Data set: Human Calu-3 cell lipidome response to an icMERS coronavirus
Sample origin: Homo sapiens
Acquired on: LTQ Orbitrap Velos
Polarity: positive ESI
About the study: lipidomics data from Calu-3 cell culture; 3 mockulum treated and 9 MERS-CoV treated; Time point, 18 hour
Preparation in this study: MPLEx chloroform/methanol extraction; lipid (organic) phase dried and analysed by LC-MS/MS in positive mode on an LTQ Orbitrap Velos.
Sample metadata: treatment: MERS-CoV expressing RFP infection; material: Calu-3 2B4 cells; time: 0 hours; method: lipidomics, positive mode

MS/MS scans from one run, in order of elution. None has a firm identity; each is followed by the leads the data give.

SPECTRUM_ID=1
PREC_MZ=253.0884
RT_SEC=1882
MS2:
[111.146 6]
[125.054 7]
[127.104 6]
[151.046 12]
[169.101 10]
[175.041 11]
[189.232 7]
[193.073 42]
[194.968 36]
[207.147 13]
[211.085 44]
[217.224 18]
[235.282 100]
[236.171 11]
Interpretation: Mass differences fit C6H6 to 175.041.

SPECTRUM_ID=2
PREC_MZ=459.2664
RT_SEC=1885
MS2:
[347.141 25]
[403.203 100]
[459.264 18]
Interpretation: Ion formula probably C27H40O4P+.
Peaks:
- 347.141: C19H24O4P+
- 403.203: C23H32O4P+ loss of C4H8
- 459.264: precursor

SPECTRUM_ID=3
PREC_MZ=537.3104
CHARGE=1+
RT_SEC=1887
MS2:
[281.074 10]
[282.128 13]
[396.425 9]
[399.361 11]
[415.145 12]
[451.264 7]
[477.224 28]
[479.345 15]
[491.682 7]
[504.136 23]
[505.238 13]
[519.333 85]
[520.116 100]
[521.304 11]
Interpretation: Ion formula probably C31H47NaO4P+. Another ion of the same compound would help confirm this.

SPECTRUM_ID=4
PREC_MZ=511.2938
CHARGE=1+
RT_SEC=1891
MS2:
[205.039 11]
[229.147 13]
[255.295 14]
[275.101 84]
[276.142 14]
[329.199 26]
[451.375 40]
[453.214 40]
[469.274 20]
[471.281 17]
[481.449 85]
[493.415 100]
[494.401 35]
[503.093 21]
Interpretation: Ion formula C29H45NaO4P+; adduct and structure open. Another ion of the same compound would help confirm this.

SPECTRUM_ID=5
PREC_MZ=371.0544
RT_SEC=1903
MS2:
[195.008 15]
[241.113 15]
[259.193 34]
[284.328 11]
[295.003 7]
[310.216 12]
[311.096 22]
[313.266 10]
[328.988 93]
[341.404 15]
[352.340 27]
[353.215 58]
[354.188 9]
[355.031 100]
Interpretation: Likely metal adduct ion. A better scan would help confirm this.

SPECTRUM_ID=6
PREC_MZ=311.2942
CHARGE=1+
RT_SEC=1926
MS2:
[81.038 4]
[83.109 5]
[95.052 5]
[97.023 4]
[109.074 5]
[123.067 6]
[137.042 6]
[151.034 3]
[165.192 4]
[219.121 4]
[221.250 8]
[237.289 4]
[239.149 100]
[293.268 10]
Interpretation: Ion formula probably C20H39O2+. A better scan would help confirm this. Much of the strong signal is not assigned to this ion.

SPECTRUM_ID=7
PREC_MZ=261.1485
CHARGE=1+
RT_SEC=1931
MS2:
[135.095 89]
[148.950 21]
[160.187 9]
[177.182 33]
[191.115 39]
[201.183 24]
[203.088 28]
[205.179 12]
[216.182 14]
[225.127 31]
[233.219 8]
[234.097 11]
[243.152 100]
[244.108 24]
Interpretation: Ion formula probably C16H21O3+. A better scan would help confirm this. Much of the strong signal is not assigned to this ion.

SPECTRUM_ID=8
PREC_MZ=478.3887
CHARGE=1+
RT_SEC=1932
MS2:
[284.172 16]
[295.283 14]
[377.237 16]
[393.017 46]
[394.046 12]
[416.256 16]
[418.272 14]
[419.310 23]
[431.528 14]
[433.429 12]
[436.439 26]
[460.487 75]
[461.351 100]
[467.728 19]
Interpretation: Ion formula probably C29H52NO4+. Much of the strong signal is not assigned to this ion.
